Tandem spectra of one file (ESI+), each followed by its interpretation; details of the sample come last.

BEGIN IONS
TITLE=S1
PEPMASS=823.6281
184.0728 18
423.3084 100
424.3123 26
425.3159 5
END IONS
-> Best ion formula, uncertain: C46H88NaO10+. Elutes at 571 s.
Fragment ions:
- 184.0728 C9H12O4+•
- 423.3084 C23H44NaO5+

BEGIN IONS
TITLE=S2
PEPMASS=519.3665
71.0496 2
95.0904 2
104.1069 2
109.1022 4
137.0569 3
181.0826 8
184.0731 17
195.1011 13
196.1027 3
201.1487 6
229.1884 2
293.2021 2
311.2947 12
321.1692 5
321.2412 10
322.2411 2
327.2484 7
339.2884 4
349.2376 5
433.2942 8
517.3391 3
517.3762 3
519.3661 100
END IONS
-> Low-mass fragments fit 104.1069 C5H14NO+, 71.0496 C4H7O+. Elutes at 573 s.

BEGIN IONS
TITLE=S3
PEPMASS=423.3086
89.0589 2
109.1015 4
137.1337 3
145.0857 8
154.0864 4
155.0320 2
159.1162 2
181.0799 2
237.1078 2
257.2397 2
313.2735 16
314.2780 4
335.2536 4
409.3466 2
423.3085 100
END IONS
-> Best ion formula, uncertain: C23H44NaO5+. Elutes at 574 s.
Fragment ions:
- 109.1015 C8H13+
- 145.0857 C7H13O3+
- 155.0320 C5H8NaO4+
- 159.1162 C12H15+
- 313.2735 C19H37O3+
- 423.3085 C23H44NaO5+ precursor

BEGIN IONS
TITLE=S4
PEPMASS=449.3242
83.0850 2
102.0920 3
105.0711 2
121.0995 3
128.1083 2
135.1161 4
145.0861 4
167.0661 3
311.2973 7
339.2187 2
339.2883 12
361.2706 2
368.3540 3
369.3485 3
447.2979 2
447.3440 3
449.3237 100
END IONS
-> Best ion formula, uncertain: C25H46NaO5+. Elutes at 580 s.

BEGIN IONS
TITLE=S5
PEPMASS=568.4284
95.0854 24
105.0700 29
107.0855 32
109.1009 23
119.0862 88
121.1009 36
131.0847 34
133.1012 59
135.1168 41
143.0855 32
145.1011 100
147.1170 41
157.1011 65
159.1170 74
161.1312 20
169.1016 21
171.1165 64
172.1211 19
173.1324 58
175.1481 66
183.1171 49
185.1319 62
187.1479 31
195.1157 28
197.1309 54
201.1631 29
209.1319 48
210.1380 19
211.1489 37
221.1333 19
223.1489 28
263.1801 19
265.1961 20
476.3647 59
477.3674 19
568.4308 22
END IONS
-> Low-mass fragments fit 173.1324 C13H17+, 171.1165 C13H15+, 169.1016 C13H13+, 159.1170 C12H15+, 157.1011 C12H13+, 147.1170 C11H15+, 145.1011 C11H13+, 143.0855 C11H11+, 135.1168 C10H15+, 133.1012 C10H13+, 121.1009 C9H13+, 109.1009 C8H13+, 107.0855 C8H11+, 105.0700 C8H9+, 95.0854 C7H11+. Candidate ion formulas, none certain: C36H59NO2P+, score 0.09. Elutes at 583 s.

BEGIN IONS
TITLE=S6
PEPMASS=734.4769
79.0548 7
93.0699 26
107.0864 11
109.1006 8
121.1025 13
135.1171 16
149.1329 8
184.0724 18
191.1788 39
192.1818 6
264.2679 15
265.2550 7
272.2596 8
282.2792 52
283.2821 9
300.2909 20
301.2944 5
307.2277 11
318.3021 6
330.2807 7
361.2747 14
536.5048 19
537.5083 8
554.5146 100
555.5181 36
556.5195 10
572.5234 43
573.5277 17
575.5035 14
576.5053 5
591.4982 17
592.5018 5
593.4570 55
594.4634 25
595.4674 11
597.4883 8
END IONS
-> Best ion formula, uncertain: C41H69NO8P+. Likely class: Glycerophospholipids. Elutes at 593 s.
Fragment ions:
- 79.0548 C6H7+
- 93.0699 C7H9+
- 107.0864 C8H11+
- 109.1006 C8H13+
- 135.1171 C10H15+
- 149.1329 C11H17+
- 184.0724 C5H15NO4P+
- 191.1788 C14H23+
- 264.2679 C18H34N+
- 282.2792 C18H36NO+
- 307.2277 C19H31O3+
- 361.2747 C23H37O3+
- 575.5035 C37H67O4+
- 591.4982 C37H67O5+
- 593.4570 C39H61O4+
- 594.4634 C35H65NO4P+
- 597.4883 C39H65O4+

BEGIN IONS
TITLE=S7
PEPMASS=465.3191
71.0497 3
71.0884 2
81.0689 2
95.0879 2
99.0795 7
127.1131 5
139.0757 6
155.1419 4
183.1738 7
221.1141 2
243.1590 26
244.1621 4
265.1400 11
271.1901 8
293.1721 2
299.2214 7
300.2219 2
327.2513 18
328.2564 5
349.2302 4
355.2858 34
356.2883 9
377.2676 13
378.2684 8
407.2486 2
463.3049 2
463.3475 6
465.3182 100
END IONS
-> The ion is C25H46NaO6+. A better scan would help confirm this. Elutes at 597 s.
Fragment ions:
- 71.0497 C4H7O+
- 81.0689 C6H9+
- 99.0795 C6H11O+
- 139.0757 C8H11O2+
- 183.1738 C12H23O+
- 221.1141 C11H18NaO3+
- 243.1590 C13H23O4+
- 271.1901 C15H27O4+
- 293.1721 C15H26NaO4+
- 299.2214 C17H31O4+
- 327.2513 C17H36NaO4+
- 465.3182 C25H46NaO6+ precursor

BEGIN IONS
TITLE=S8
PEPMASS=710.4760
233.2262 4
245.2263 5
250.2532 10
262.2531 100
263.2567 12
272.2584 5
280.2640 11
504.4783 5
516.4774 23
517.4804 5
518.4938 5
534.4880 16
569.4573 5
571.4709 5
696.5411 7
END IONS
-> Best ion formula, uncertain: C39H69NO8P+. Elutes at 598 s.
Fragment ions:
- 233.2262 C17H29+
- 245.2263 C18H29+
- 250.2532 C17H32N+
- 262.2531 C18H32N+
- 272.2584 C16H34NO2+
- 280.2640 C18H34NO+
- 504.4783 C33H62NO2+
- 516.4774 C34H62NO2+
- 518.4938 C34H64NO2+
- 534.4880 C34H64NO3+
- 569.4573 C37H61O4+
- 571.4709 C37H63O4+

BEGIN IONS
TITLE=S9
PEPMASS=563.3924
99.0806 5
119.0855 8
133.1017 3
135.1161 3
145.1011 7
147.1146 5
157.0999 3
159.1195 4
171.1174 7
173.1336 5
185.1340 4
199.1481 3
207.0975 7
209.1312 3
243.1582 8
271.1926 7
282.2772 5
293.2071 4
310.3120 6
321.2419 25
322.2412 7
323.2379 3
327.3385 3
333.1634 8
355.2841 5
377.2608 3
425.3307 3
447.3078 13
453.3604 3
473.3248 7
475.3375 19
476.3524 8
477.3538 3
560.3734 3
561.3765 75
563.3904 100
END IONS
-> Low-mass fragments fit 171.1174 C13H15+, 145.1011 C11H13+, 119.0855 C9H11+, 99.0806 C6H11O+. Elutes at 598 s.

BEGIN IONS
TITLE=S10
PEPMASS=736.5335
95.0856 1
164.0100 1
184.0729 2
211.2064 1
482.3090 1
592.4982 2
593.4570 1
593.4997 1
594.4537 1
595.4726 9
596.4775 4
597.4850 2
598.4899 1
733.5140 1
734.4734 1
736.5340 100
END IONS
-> Best ion formula, uncertain: C40H75NNaO9+. A better scan would help confirm this. Elutes at 599 s.
Fragment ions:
- 95.0856 C7H11+
- 211.2064 C14H27O+
- 482.3090 C24H45NNaO7+
- 593.4570 C39H61O4+
- 594.4537 C38H60NO4+
- 595.4726 C39H63O4+
- 597.4850 C37H66NaO4+
- 736.5340 C40H75NNaO9+ precursor

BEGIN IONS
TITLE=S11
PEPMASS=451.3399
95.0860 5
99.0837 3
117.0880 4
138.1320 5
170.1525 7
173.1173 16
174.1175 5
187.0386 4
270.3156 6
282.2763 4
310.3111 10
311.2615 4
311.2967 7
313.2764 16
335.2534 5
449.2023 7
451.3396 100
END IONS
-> Low-mass fragments fit 173.1173 C9H17O3+, 95.0860 C7H11+. Elutes at 601 s.

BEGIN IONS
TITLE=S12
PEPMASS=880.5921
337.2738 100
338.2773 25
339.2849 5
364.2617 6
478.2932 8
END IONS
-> Tentatively the lipid PI 36:2 (C45H83O13P, [M+NH4]+). Elutes at 603 s.
Fragment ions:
- 337.2738 C21H37O3+
- 364.2617 C18H39NO4P+
- 478.2932 C23H45NO7P+

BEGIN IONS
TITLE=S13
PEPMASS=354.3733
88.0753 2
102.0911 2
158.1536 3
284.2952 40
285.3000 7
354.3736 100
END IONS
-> Ion C23H48NO+, likely [M+H]+ of C23H47NO; structure open. Elutes at 606 s.
Fragment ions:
- 88.0753 C4H10NO+
- 102.0911 C5H12NO+
- 158.1536 C9H20NO+
- 284.2952 C18H38NO+ (loss of C5H10)
- 354.3736 C23H48NO+ precursor
Ranked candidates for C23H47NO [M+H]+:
- amylamine-C18:0, CCCCCCCCCCCCCCCCCC(=O)NCCCCC: 0.30
- N-(3-methylbutyl)octadecanamide, CCCCCCCCCCCCCCCCCC(=O)NCCC(C)C: 0.14
- CCCCCNC(=O)CCCCCCCCCCCCCCC(C)C (in silico): 0.05
- CCCCCCCCCCCCCCCCCC(=O)NCC(C)CC (in silico): 0.04
- other: 0.47

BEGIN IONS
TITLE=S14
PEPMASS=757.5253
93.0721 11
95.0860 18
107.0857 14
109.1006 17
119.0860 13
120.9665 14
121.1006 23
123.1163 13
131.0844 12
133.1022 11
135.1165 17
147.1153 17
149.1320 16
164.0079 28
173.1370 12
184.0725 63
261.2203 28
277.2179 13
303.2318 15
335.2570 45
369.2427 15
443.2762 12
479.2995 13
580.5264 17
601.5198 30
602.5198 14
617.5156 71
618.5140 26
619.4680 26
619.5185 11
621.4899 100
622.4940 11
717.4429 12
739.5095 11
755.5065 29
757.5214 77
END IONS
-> Low-mass fragments fit 149.1320 C11H17+, 135.1165 C10H15+, 123.1163 C9H15+, 119.0860 C9H11+, 109.1006 C8H13+, 107.0857 C8H11+, 95.0860 C7H11+. Elutes at 610 s.

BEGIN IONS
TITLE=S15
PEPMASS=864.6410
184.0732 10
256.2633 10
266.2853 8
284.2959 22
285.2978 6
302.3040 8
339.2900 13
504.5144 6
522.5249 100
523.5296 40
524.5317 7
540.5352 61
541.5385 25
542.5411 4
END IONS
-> Tentatively the lipid Hex2Cer 34:0;O2 (C46H89NO13, [M+H]+). Elutes at 616 s.
Fragment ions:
- 256.2633 C16H34NO+
- 339.2900 C21H39O3+
- 504.5144 C34H66NO+
- 522.5249 C34H68NO2+
- 540.5352 C34H70NO3+

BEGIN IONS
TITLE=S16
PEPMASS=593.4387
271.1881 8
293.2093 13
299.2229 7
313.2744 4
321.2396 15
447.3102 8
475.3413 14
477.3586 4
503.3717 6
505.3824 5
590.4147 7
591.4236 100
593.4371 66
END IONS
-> Best ion formula, uncertain: C33H62NaO7+. Elutes at 618 s.

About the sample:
Source given for the study: food metagenome
Acquired on: maXis
Preparation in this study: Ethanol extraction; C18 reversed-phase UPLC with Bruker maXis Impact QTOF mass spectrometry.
Extract: ethanol
Method: C18 RP-UPLC, Bruker maXis Impact QTOF
Material: food
Data set: ONR - Human Diet - QTOF
